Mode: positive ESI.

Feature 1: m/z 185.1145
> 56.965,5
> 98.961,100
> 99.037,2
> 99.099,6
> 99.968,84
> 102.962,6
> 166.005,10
Reads as inorganic or metal-containing ion. This scan alone may not settle the call. Estimated probability 0.78. Observed at 835 s.

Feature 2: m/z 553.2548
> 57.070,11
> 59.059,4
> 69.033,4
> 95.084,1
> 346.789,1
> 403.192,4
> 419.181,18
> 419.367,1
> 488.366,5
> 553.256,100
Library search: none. No formula scored well. Low-mass fragments fit 59.059 C2H7N2+, 57.070 C4H9+. Observed at 837 s.

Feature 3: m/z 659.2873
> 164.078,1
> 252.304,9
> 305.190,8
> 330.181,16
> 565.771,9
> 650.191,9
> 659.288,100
Tentative composition C33H50NaO8P2+. This ion alone may not settle the call. Observed at 820 s.

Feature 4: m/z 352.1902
> 53.038,29 <C4H5+>
> 55.054,25 <C4H7+>
> 107.047,22
> 115.053,24 <C9H7+>
> 199.060,59
> 216.067,100
> 224.070,27 <C14H10NO2+>
> 225.077,22 <C14H11NO2+•>
> 238.085,26 <C15H12NO2+>
> 266.117,21 <C17H16NO2+ (loss of C5H10O)>
Tentative composition C22H26NO3+. Estimated probability 0.55. Observed at 838 s.

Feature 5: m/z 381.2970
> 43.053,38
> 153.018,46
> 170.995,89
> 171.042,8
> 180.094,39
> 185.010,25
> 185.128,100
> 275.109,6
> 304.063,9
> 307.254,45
The ion is C21H42NaO4+. This ion alone may not settle the call. Some main peaks are unassigned, so the spectrum may be mixed. Observed at 813 s.

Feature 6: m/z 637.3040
> 57.069,88 <C4H9+>
> 83.047,24
> 90.976,28
> 147.114,18
> 227.046,29 <C10H12O4P+>
> 333.273,18
> 337.022,100 <C11H15O8P2+>
> 393.088,19
> 525.182,78 <C25H35O8P2+>
> 581.238,23
Tentatively CC(C)(C)c1ccc(OP2(=O)OCC3(CO2)COP(=O)(Oc2ccc(C(C)(C)C)cc2C(C)(C)C)OC3)c(C(C)(C)C)c1 (C33H50O8P2, [M+H]+). Estimated probability 0.58. Observed at 819 s.
Chance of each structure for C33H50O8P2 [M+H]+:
58% CC(C)(C)c1ccc(OP2(=O)OCC3(CO2)COP(=O)(Oc2ccc(C(C)(C)C)cc2C(C)(C)C)OC3)c(C(C)(C)C)c1
42% none of these

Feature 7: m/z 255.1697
> 41.038,29 <C3H5+>
> 42.033,50 <C2H4N+>
> 69.058,17
> 70.065,28 <C4H8N+>
> 111.055,100 <C5H7N2O+>
> 115.962,17
> 121.076,17 <C7H9N2+>
> 123.053,25
> 124.063,25 <C6H8N2O+•>
> 137.071,29 <C7H9N2O+>
Tentative composition C13H23N2O3+. Estimated probability 0.57. Observed at 838 s.

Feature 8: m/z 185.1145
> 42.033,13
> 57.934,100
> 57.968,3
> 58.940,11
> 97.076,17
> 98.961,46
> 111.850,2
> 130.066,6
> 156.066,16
Reads as inorganic or metal-containing ion. Estimated probability 0.80. Observed at 835 s.

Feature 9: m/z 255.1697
> 42.032,39
> 43.053,100 <C3H7+>
> 56.049,54 <C3H6N+>
> 68.049,55 <C4H6N+>
> 70.064,41 <C4H8N+>
> 71.037,37
> 83.058,45
> 110.046,48 <C5H6N2O+•>
> 125.071,51 <C6H9N2O+>
> 151.086,44 <C8H11N2O+>
Tentative composition C13H23N2O3+. Estimated probability 0.66. Observed at 831 s.

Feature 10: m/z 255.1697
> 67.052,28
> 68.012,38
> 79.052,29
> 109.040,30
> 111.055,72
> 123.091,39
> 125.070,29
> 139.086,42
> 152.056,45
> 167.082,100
The ion is C13H23N2O3+. This scan alone may not settle the call. Observed at 834 s.

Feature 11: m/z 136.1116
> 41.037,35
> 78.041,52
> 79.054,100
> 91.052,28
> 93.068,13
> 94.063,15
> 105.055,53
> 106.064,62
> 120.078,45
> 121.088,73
The ion is C9H14N+. This scan alone may not settle the call. Some main peaks are unassigned, so the spectrum may be mixed. Observed at 823 s.

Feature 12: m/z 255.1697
> 98.096,9 <C6H12N+>
> 111.080,6 <C7H11O+>
> 196.119,26 <C10H16N2O2+•>
> 209.129,6
> 209.167,4
> 210.135,8 <C11H18N2O2+•>
> 223.142,4
> 237.158,4 <C13H21N2O2+ (loss of H2O)>
> 238.168,18
> 255.168,100 <C13H23N2O3+ precursor>
C13H23N2O3+; most likely C13H22N2O3 as [M+H]+. No structure assigned. This scan alone may not settle the call. Estimated probability 0.74. Observed at 826 s.

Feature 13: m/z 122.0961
> 41.037,7
> 53.037,11 <C4H5+ (loss of C4H7N)>
> 65.038,3 <C5H5+ (loss of C3H7N)>
> 77.037,5
> 79.054,19 <C6H7+ (loss of C2H5N)>
> 81.069,4 <C6H9+ (loss of C2H3N)>
> 82.066,2 <C5H8N+ (loss of C3H4)>
> 106.064,3
> 107.072,8
> 122.096,100 <C8H12N+ precursor>
The ion is C8H12N+. Likely class: Pyridines and derivatives. This scan alone may not settle the call. Estimated probability 0.98. Observed at 840 s.

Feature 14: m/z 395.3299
> 57.069,12 <C4H9+>
> 69.069,100 <C5H9+>
> 83.084,37
> 83.092,21
> 97.101,17 <C7H13+>
> 121.100,18
> 201.167,16
> 251.178,32 <C19H23+>
> 293.224,23 <C22H29+>
> 395.329,21 <C28H43O+ precursor>
C28H43O+; most likely C28H42O as [M+H]+. No structure assigned. This scan alone may not settle the call. Estimated probability 0.75. Observed at 840 s.
Chance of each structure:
26% CC(C)C(C)C=CC(C)C1CC=C2C3=C(CCC21C)C1(C)CCC(O)CC1=CC3 as [M+H]+
7% Cc1c2c(cc3c1CCC1(C)C3CCC1C(C)C=CC(C)C(C)C)CC(O)CC2 as [M+H]+
4% Cerevisterol, CC(C)C(C)C=CC(C)C1CCC2C3=CC(O)C4(O)CC(O)CCC4(C)C3CCC21C as [M+H-2H2O]+
63% none of these

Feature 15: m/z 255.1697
> 111.054,6
> 138.081,16
> 139.084,9
> 154.086,15 <C8H12NO2+>
> 163.084,9
> 167.081,24 <C8H11N2O2+ (loss of C5H12O)>
> 195.114,8
> 196.120,100 <C10H16N2O2+•>
> 209.128,7 <C11H17N2O2+ (loss of C2H6O)>
> 223.148,10
Tentative composition C13H23N2O3+. Estimated probability 0.64. Observed at 829 s.

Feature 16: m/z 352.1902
> 81.070,100 <C6H9+>
> 95.084,29 <C7H11+>
> 127.053,29 <C10H7+>
> 171.066,51 <C11H9NO+•>
> 199.062,90 <C12H9NO2+•>
> 200.071,34 <C12H10NO2+>
> 212.070,62 <C13H10NO2+>
> 216.066,63
> 225.079,49 <C14H11NO2+•>
> 258.113,32 <C15H16NO3+ (loss of C7H10)>
The ion is C22H26NO3+. This scan alone may not settle the call. Estimated probability 0.94. Observed at 821 s.

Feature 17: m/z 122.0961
> 53.038,15 <C4H5+ (loss of C4H7N)>
> 65.038,3 <C5H5+ (loss of C3H7N)>
> 77.037,5 <C6H5+ (loss of C2H7N)>
> 79.054,18 <C6H7+ (loss of C2H5N)>
> 81.069,4 <C6H9+ (loss of C2H3N)>
> 106.064,10 <C7H8N+ (loss of CH4)>
> 107.071,2
> 108.076,2
> 120.079,1
> 122.096,100 <C8H12N+ precursor>
The ion is C8H12N+. Likely class: Pyridines and derivatives. This scan alone may not settle the call. Estimated probability 0.98. Observed at 829 s.

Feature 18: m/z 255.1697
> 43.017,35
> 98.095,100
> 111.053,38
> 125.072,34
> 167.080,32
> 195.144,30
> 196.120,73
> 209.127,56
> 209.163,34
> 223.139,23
Tentative composition C13H23N2O3+. Observed at 834 s.

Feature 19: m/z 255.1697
> 56.049,15 <C3H6N+>
> 68.050,18 <C4H6N+>
> 71.049,27 <C4H7O+>
> 80.049,35 <C5H6N+>
> 84.030,15
> 111.056,100 <C5H7N2O+>
> 120.069,14
> 121.075,16 <C7H9N2+>
> 123.055,20 <C6H7N2O+>
> 151.086,50 <C8H11N2O+>
C13H23N2O3+; most likely C13H22N2O3 as [M+H]+. No structure assigned. This scan alone may not settle the call. Estimated probability 0.74. Observed at 826 s.

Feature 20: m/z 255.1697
> 55.054,16 <C4H7+>
> 57.069,27 <C4H9+>
> 122.058,15
> 126.092,16
> 153.065,18 <C7H9N2O2+>
> 167.082,100 <C8H11N2O2+ (loss of C5H12O)>
> 196.120,23 <C10H16N2O2+•>
> 209.129,60 <C11H17N2O2+ (loss of C2H6O)>
> 223.141,26
> 255.173,16 <C13H23N2O3+ precursor>
Tentative composition C13H23N2O3+. Estimated probability 0.57. Observed at 826 s.
Chance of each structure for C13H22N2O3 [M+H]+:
22% ethyl 5-(2-oxo-3-propan-2-ylimidazol-1-yl)pentanoate, CCOC(=O)CCCCn1ccn(C(C)C)c1=O
4% COC(c1ncc(CC(C)C)n(O)c1=O)C(C)C
74% none of these

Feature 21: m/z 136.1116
> 43.052,14
> 50.013,10
> 77.038,100 <C6H5+ (loss of C3H9N)>
> 79.054,76 <C6H7+ (loss of C3H7N)>
> 80.048,14
> 81.057,29
> 106.037,16
> 106.065,59 <C7H8N+ (loss of C2H6)>
> 107.072,30 <C7H9N+•>
> 120.080,33 <C8H10N+ (loss of CH4)>
The ion is C9H14N+. This scan alone may not settle the call. Estimated probability 0.98. Observed at 830 s.

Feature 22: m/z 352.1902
> 91.966,32
> 95.086,32 <C7H11+>
> 171.067,65 <C11H9NO+•>
> 198.056,90
> 199.062,45 <C12H9NO2+•>
> 212.070,45 <C13H10NO2+>
> 216.065,100 <C12H10NO3+>
> 225.078,44 <C14H11NO2+•>
> 230.083,43
> 238.085,34 <C15H12NO2+>
Tentative composition C22H26NO3+. Estimated probability 0.81. Observed at 834 s.

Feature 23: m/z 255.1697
> 42.033,54 <C2H4N+>
> 69.069,17 <C5H9+>
> 71.084,28
> 137.070,58 <C7H9N2O+>
> 167.081,35 <C8H11N2O2+ (loss of C5H12O)>
> 167.115,18
> 196.120,100 <C10H16N2O2+•>
> 209.129,82 <C11H17N2O2+ (loss of C2H6O)>
> 210.136,33 <C11H18N2O2+•>
> 237.100,25
C13H23N2O3+; most likely C13H22N2O3 as [M+H]+. No structure assigned. Likely class: Diazines. This scan alone may not settle the call. Estimated probability 0.81. Observed at 831 s.

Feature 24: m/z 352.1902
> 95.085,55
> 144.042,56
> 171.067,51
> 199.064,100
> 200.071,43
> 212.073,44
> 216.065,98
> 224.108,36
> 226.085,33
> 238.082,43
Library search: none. No formula scored well. Low-mass fragments fit 95.085 C7H11+. Observed at 836 s.

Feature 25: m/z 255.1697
> 98.097,21 <C6H12N+>
> 137.131,7 <C10H17+>
> 139.085,6
> 165.063,10
> 167.081,6 <C8H11N2O2+ (loss of C5H12O)>
> 196.119,22 <C10H16N2O2+•>
> 209.126,8
> 237.157,6
> 238.167,32 <C13H22N2O2+•>
> 255.170,100 <C13H23N2O3+ precursor>
C13H23N2O3+; most likely C13H22N2O3 as [M+H]+. No structure assigned. Likely class: Diazines. Estimated probability 0.84. Observed at 831 s.

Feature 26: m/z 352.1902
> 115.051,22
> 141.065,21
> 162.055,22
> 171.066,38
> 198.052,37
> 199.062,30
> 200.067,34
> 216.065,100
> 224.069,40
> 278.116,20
The ion is C22H26NO3+. Observed at 830 s.

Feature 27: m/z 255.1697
> 96.057,10
> 98.098,18
> 196.120,42 <C10H16N2O2+•>
> 207.074,5
> 209.133,10
> 210.171,6
> 237.160,9 <C13H21N2O2+ (loss of H2O)>
> 237.255,4
> 238.167,40 <C13H22N2O2+•>
> 255.169,100 <C13H23N2O3+ precursor>
Tentative composition C13H23N2O3+. This scan alone may not settle the call. Estimated probability 0.72. Observed at 829 s.

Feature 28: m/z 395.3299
> 41.037,26
> 55.054,16 <C4H7+>
> 57.069,25 <C4H9+>
> 69.069,100 <C5H9+>
> 81.070,33 <C6H9+>
> 83.085,31 <C6H11+>
> 133.101,15 <C10H13+>
> 183.117,26 <C14H15+>
> 211.095,18
> 211.148,23 <C16H19+>
C28H43O+; most likely C28H42O as [M+H]+. No structure assigned. Estimated probability 0.76. Observed at 841 s.
Chance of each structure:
30% CC(C)C(C)C=CC(C)C1CC=C2C3=C(CCC21C)C1(C)CCC(O)CC1=CC3 as [M+H]+
8% Cc1c2c(cc3c1CCC1(C)C3CCC1C(C)C=CC(C)C(C)C)CC(O)CC2 as [M+H]+
5% Cerevisterol, CC(C)C(C)C=CC(C)C1CCC2C3=CC(O)C4(O)CC(O)CCC4(C)C3CCC21C as [M+H-2H2O]+
57% none of these

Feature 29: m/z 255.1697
> 42.033,52 <C2H4N+>
> 44.048,19
> 77.039,20 <C6H5+>
> 111.055,100 <C5H7N2O+>
> 111.091,15 <C6H11N2+>
> 123.055,62 <C6H7N2O+>
> 125.066,19
> 147.068,23
> 148.990,30
> 167.079,34
Tentative composition C13H23N2O3+. Estimated probability 0.56. Observed at 829 s.

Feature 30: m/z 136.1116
> 57.934,6
> 105.033,11
> 106.064,10
> 108.079,3
> 120.080,3
> 121.088,100 <C8H11N+•>
> 121.132,4
> 136.112,68 <C9H14N+ precursor>
The ion is C9H14N+. This scan alone may not settle the call. Estimated probability 0.98. Observed at 824 s.

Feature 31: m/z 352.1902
> 95.084,19
> 135.044,26 <C8H7O2+>
> 170.059,32 <C11H8NO+>
> 171.066,53
> 198.054,36 <C12H8NO2+>
> 199.062,67 <C12H9NO2+•>
> 200.071,17 <C12H10NO2+>
> 212.067,31
> 216.065,100 <C12H10NO3+>
> 217.088,22 <C16H11N+•>
Tentative composition C22H26NO3+. Estimated probability 0.81. Observed at 826 s.

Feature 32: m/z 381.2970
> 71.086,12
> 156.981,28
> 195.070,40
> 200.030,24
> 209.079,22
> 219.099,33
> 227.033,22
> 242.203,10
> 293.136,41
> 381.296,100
The ion is C21H42NaO4+. This ion alone may not settle the call. Some main peaks are unassigned, so the spectrum may be mixed. Observed at 813 s.

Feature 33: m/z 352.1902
> 55.054,10 <C4H7+>
> 69.070,15 <C5H9+>
> 81.068,10
> 212.070,12 <C13H10NO2+>
> 216.066,83 <C12H10NO3+>
> 237.085,20
> 270.112,19 <C16H16NO3+ (loss of C6H10)>
> 272.126,9 <C16H18NO3+ (loss of C6H8)>
> 293.134,14
> 352.191,100 <C22H26NO3+ precursor>
Tentative composition C22H26NO3+. Estimated probability 0.80. Observed at 838 s.

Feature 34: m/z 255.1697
> 56.048,100 <C3H6N+>
> 94.064,50
> 109.039,40 <C5H5N2O+>
> 111.055,86 <C5H7N2O+>
> 124.063,30 <C6H8N2O+•>
> 136.076,31 <C8H10NO+>
> 137.070,42
> 139.085,81
> 161.071,50
> 223.142,32 <C12H19N2O2+ (loss of CH4O)>
C13H23N2O3+; most likely C13H22N2O3 as [M+H]+. No structure assigned. This scan alone may not settle the call. Estimated probability 0.74. Observed at 823 s.

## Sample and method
Sample origin: Aspergillus section Flavi
Instrument: Agilent Quadrupole Time-of-Flight LC/MS
Preparation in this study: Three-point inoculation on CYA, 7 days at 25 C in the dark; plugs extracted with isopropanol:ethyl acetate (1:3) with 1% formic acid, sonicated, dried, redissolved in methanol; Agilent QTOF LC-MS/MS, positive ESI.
Material: agar culture plugs
Extract: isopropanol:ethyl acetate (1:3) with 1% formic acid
Time: 7 days
Medium: Czapek yeast agar (CYA)
Study: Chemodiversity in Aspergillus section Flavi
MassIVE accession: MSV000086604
